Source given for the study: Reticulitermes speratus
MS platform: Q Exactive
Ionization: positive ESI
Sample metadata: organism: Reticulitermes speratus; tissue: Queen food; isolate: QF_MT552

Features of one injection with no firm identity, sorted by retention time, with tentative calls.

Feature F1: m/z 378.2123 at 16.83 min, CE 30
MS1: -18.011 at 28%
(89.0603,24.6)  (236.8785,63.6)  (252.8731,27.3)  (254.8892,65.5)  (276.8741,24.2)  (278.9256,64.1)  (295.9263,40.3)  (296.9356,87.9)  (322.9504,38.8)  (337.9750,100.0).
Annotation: Tentative composition C17H32NO8+. This spectrum alone may not be enough to confirm it. Much of the strong signal is not assigned to this ion.

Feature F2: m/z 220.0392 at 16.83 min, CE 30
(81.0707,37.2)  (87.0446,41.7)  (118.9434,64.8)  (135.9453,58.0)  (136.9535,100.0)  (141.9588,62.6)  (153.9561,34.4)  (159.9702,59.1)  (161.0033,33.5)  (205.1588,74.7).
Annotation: Reads as iron adduct ion (FeC7H16O4+). A better scan would help confirm this. Estimated probability 0.69.

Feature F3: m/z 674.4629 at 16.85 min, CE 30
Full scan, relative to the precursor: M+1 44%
(219.1748,11.5) [C15H23O+ (*Cc1cc(C(C)(C)C)c(O)c(C(C)(C)C)c1)]  (267.1229,100.0) [C14H19O5+]  (268.1263,17.1)  (323.1855,95.4) [C18H27O5+]  (324.1891,15.2)  (415.1753,41.0)  (433.1842,13.6)  (471.2390,26.3)  (527.3018,25.0)  (528.3062,11.2).
Annotation: [M+NH4]+ of C39H60O8, probably CC(C)(C)c1cc(CCC(=O)OCC(CO)(CO)COC(=O)CCc2cc(C(C)(C)C)c(O)c(C(C)(C)C)c2)cc(C(C)(C)C)c1O. Estimated probability 0.75.
Chance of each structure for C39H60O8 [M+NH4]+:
75% CC(C)(C)c1cc(CCC(=O)OCC(CO)(CO)COC(=O)CCc2cc(C(C)(C)C)c(O)c(C(C)(C)C)c2)cc(C(C)(C)C)c1O
25% not listed
